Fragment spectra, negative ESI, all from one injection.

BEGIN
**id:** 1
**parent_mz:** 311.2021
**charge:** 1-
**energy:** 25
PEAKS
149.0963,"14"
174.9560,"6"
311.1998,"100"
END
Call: Likely formula C21H28O2 ([M-H]-, ion C21H27O2-). A better scan would help confirm this. Confidence 0.72. Observed at 18.7 min.
Peak formulas, by exact mass: 149.0963: C10H13O-; 311.1998: C21H27O2- precursor

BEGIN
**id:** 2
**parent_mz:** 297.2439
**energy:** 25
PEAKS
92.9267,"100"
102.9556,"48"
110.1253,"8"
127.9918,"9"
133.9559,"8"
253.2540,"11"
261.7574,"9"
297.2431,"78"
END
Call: Reads as inorganic or metal-containing ion. Confidence 0.80. The spectrum may be mixed. Observed at 18.7 min.

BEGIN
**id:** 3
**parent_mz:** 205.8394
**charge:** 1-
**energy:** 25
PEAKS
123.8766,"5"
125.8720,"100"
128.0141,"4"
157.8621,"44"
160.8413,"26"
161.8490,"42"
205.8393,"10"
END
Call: Reads as inorganic or metal-containing ion. Confidence 0.80. Observed at 18.7 min.

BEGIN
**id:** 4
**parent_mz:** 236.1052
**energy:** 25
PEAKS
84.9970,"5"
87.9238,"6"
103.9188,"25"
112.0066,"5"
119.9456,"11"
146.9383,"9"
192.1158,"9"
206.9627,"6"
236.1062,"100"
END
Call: Reads as inorganic or metal-containing ion. Confidence 0.80. The spectrum may be mixed. Observed at 18.7 min.

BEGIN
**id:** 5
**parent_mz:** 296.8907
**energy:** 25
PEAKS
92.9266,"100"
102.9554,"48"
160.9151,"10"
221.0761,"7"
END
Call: Reads as salt cluster ion (C3H3O6Cl2Na4-). A better scan would help confirm this. Confidence 0.93. Observed at 18.6 min.

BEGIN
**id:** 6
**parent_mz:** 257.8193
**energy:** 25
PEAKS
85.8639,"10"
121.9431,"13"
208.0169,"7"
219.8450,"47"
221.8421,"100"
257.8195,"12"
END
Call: Reads as inorganic or metal-containing ion. Confidence 0.65. Observed at 18.6 min.

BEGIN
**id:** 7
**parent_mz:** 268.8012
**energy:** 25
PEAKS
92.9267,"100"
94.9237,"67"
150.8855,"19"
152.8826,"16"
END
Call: Reads as inorganic or metal-containing ion. Confidence 0.80. The spectrum may be mixed. Observed at 18.7 min.

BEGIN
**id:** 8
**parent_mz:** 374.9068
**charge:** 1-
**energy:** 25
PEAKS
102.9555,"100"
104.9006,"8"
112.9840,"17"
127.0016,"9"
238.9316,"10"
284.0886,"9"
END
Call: Reads as salt cluster ion (C5H5O10ClNa5-). A better scan would help confirm this. Confidence 0.95. Observed at 18.7 min.

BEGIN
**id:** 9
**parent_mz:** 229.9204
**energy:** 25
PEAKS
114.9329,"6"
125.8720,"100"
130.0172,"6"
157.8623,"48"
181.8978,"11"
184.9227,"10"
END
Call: Reads as inorganic or metal-containing ion. Confidence 0.80. Observed at 18.7 min.

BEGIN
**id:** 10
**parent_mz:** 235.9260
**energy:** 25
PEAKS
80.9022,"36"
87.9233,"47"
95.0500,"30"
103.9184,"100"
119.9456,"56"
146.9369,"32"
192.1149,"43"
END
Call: Reads as inorganic or metal-containing ion. Confidence 0.80. The spectrum may be mixed. Observed at 18.7 min.

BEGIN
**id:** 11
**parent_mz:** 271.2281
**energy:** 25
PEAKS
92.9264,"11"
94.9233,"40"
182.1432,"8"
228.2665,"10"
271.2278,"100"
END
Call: Best ion formula, uncertain: C16H31O3-. The spectrum may be mixed. Observed at 18.7 min.

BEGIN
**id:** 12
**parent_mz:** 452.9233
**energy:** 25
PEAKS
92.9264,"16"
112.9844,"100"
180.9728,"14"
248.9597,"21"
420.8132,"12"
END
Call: Reads as inorganic or metal-containing ion. Confidence 0.65. Observed at 18.7 min.

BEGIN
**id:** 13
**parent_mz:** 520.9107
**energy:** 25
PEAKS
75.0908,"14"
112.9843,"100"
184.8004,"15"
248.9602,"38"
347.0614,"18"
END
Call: Reads as inorganic or metal-containing ion. Confidence 0.65. Observed at 18.7 min.

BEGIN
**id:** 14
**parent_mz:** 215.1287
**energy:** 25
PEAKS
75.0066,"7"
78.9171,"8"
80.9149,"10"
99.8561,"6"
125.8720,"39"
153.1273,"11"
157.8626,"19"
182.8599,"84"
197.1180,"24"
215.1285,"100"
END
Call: Best ion formula, uncertain: C11H19O4-. A better scan would help confirm this. The spectrum may be mixed. Observed at 18.6 min.

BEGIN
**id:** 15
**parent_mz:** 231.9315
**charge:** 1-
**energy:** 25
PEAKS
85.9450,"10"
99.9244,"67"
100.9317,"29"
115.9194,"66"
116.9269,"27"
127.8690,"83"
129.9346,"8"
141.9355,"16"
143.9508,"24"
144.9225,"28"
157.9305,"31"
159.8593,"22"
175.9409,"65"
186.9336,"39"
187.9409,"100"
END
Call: Reads as inorganic or metal-containing ion. Confidence 0.80. Observed at 18.7 min.

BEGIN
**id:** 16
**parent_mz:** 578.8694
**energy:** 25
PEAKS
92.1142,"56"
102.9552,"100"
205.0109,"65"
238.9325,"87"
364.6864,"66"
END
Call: Reads as inorganic or metal-containing ion. Confidence 0.65. Observed at 18.6 min.

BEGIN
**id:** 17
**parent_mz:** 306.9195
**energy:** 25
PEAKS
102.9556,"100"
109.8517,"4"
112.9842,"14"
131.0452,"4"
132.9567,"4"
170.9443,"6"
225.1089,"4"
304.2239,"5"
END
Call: Reads as inorganic or metal-containing ion. Confidence 0.80. Observed at 18.7 min.

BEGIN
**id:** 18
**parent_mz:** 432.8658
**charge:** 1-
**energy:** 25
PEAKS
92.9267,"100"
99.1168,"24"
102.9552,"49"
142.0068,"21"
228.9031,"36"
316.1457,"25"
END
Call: Reads as inorganic or metal-containing ion. A better scan would help confirm this. Confidence 0.78. Observed at 18.7 min.

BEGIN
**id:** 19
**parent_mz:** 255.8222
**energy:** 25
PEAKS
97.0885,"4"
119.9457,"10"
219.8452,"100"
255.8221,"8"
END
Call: Reads as inorganic or metal-containing ion. A better scan would help confirm this. Confidence 0.78. Observed at 18.7 min.

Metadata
MS platform: Thermo Q Exactive Orbitrap
Run type: pooled QC
Method: negative ion mode
Run details: chromatography: Reversed phase; ACQUITY UPLC CSH C18 (150 x 2.1mm,1.7um); material: Renal cancer cells (RCC4); sample source: Renal cancer cells (RCC4) Factor Value[Ion
Title: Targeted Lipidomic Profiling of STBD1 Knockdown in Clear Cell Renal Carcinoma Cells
